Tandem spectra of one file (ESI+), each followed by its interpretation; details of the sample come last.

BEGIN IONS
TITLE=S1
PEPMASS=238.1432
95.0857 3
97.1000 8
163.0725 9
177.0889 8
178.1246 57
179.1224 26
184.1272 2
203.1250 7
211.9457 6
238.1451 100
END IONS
Tentative composition C13H20NO3+. A better scan would help confirm this. Observed at 264 s.

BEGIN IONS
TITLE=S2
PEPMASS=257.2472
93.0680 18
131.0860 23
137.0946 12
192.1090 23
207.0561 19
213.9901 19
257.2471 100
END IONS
Tentative composition C16H33O2+. Observed at 255 s.

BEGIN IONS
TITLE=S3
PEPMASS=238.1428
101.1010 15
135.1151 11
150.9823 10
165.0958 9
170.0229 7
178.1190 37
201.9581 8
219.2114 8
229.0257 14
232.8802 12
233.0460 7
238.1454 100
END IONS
Ion formula C13H20NO3+; adduct and structure open. A better scan would help confirm this. Observed at 263 s.

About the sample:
MS platform: maXis
Sample: run type: blank
Dataset: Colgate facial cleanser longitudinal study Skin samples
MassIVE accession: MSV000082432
